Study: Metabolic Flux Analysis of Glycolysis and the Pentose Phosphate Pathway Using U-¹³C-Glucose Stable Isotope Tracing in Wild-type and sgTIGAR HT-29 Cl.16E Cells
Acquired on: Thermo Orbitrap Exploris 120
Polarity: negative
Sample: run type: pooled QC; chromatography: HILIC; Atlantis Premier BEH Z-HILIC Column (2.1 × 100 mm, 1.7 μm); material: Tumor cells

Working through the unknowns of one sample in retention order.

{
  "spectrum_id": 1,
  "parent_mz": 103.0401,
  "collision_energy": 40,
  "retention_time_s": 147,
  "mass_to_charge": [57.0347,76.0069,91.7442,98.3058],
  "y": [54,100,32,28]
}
Ion formula C4H7O3-; adduct and structure open. This scan alone may not settle the call.

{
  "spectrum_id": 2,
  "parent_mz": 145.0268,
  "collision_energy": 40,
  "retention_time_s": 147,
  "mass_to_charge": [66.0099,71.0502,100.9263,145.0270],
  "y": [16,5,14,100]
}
Tentative composition C5HN6-.

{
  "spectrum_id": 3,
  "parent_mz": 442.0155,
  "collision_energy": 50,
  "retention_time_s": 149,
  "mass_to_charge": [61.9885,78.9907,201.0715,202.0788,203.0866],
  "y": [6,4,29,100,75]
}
Likely copper adduct ion: CuC14H19O12-.

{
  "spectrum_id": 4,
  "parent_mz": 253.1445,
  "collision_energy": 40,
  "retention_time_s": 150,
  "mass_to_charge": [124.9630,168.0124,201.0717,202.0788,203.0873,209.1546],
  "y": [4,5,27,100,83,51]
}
Ion formula C14H21O4-; adduct and structure open. Some main peaks are unassigned, so the spectrum may be mixed.

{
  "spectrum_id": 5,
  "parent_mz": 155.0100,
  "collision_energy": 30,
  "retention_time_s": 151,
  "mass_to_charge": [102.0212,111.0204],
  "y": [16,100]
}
C5H3N2O4-; most likely C5H4N2O4 as [M-H]-. No structure assigned. This scan alone may not settle the call. The spectrum may be mixed.
Annotated peaks: 111.0204 C4H3N2O2- loss of CO2
Chance of each structure for C5H4N2O4 [M-H]-: Orotic acid, O=C(O)c1cc(O)nc(O)n1 (33%); 2,4-dihydroxypyrimidine-5-carboxylic acid, O=C(O)c1c[nH]c(=O)[nH]c1=O (5%); 1H-pyrazole-3,5-dicarboxylic acid, O=C(O)c1cc(C(=O)O)[nH]n1 (3%); something else (59%)

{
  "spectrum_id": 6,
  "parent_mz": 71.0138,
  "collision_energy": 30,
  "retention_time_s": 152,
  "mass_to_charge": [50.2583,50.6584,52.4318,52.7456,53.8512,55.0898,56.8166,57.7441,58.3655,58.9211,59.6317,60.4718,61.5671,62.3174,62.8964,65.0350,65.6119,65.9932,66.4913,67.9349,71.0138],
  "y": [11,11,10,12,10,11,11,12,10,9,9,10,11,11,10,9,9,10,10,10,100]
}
Tentative composition C3H3O2-. Some main peaks are unassigned, so the spectrum may be mixed.

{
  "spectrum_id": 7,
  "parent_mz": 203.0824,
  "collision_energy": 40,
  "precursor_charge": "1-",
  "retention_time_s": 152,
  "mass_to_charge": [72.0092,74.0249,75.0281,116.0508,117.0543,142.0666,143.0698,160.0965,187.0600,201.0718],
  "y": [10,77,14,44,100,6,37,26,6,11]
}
Ion formula C11H11N2O2-; adduct and structure open. This scan alone may not settle the call.

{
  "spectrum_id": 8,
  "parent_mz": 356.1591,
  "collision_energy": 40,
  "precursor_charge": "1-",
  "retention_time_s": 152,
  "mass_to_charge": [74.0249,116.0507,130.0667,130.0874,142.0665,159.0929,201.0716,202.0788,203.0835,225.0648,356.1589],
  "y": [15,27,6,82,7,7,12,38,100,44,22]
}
Low-mass fragments fit 159.0929 C10H11N2-, 142.0665 C10H8N-, 130.0874 C6H12NO2-, 130.0667 C9H8N-, 116.0507 C8H6N-, 74.0249 C2H4NO2-.

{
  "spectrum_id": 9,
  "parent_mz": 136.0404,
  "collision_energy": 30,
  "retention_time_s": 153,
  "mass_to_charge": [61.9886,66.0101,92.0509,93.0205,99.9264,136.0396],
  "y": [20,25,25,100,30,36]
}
Ion formula C7H6NO2-; adduct and structure open.

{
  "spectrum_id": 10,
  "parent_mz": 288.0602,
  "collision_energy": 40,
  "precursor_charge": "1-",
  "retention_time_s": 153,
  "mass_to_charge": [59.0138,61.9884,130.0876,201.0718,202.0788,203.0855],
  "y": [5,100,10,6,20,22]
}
Low-mass fragments fit 59.0138 C2H3O2-.

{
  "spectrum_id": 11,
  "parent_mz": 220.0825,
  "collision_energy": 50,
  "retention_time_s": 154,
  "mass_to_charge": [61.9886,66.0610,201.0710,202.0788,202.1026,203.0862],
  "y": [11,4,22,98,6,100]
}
Tentative composition C8H14NO6-. Another ion of the same compound would help confirm this. Some main peaks are unassigned, so the spectrum may be mixed.

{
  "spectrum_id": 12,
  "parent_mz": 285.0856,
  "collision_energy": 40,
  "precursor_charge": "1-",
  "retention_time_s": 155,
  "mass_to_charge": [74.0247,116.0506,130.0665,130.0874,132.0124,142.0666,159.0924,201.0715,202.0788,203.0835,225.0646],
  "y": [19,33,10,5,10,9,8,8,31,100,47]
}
Neutral losses: C2H4O2 to 225.0646. Low-mass fragments fit 159.0924 C10H11N2-, 142.0666 C10H8N-, 130.0874 C6H12NO2-, 130.0665 C9H8N-, 116.0506 C8H6N-, 74.0247 C2H4NO2-. Commonly read as 74.0247 (glycinate), though other structures fit.

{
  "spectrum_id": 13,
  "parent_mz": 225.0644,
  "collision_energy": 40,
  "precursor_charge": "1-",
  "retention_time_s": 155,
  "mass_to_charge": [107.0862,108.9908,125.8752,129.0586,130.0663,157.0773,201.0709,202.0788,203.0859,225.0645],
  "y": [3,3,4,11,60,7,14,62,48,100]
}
Ion formula C11H10N2NaO2-; adduct and structure open. Another ion of the same compound would help confirm this.

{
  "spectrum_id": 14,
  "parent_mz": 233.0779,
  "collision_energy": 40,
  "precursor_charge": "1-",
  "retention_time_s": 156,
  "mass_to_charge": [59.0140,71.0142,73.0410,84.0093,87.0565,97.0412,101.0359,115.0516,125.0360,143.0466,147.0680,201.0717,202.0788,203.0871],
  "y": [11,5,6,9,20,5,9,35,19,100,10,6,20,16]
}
Tentatively O=CNCC(=O)NC1OC(CO)C(O)C1O (C8H14N2O6, [M-H]-). Class: Carboxylic acids and derivatives.
Annotated peaks: 59.0140 C2H3O2-; 71.0142 C3H3O2-; 73.0410 C2H5N2O-; 84.0093 C3H2NO2-; 87.0565 C3H7N2O-; 97.0412 C4H5N2O-; 101.0359 C3H5N2O2-; 115.0516 C4H7N2O2-; 125.0360 C5H5N2O2-; 143.0466 C5H7N2O3- loss of C3H6O3
Chance of each structure for C8H14N2O6 [M-H]-: O=CNCC(=O)NC1OC(CO)C(O)C1O (51%); NC(=O)CN(C=O)C1OC(CO)C(O)C1O (3%); O=CNCC(=O)NC1OCC(O)C(O)C1O (in silico) (3%); something else (43%)

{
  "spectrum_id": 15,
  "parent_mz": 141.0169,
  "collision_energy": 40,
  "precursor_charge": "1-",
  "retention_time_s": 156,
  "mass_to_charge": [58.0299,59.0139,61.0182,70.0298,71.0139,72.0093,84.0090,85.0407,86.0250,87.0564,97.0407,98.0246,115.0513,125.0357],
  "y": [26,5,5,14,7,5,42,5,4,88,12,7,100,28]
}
Low-mass fragments fit 84.0090 C3H2NO2-, 72.0093 C2H2NO2-, 71.0139 C3H3O2-, 59.0139 C2H3O2-.

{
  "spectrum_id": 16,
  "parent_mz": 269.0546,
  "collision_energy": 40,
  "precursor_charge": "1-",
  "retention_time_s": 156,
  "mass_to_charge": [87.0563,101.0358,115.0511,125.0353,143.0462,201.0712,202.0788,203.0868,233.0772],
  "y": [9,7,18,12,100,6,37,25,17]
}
Tentative composition C8H14ClN2O6-. Another ion of the same compound would help confirm this.
Annotated peaks: 87.0563 C3H7N2O-; 101.0358 C3H5N2O2-; 115.0511 C4H7N2O2-; 125.0353 C5H5N2O2-; 143.0462 C5H7N2O3-; 233.0772 C8H13N2O6- loss of HCl

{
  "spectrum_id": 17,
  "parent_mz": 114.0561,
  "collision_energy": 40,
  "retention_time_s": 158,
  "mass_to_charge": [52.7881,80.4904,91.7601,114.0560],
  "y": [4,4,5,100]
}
Ion formula C5H8NO2-; adduct and structure open. Possibly formed in the source.

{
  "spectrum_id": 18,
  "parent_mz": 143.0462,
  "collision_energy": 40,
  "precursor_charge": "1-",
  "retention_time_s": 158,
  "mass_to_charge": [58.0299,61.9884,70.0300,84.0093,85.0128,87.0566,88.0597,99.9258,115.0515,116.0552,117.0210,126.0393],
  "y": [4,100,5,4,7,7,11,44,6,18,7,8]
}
Tentative composition C5H7N2O3-.
Annotated peaks: 58.0299 C2H4NO- loss of C3H3NO2; 70.0300 C3H4NO- loss of C2H3NO2; 84.0093 C3H2NO2- loss of C2H5NO; 87.0566 C3H7N2O- loss of C2O2; 115.0515 C4H7N2O2- loss of CO

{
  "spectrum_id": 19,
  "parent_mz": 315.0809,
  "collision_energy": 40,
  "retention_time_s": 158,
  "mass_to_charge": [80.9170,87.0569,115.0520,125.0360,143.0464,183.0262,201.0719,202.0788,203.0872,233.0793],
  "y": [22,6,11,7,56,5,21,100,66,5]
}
Ion formula C10H14F3N2O6-; adduct and structure open. Another ion of the same compound would help confirm this.
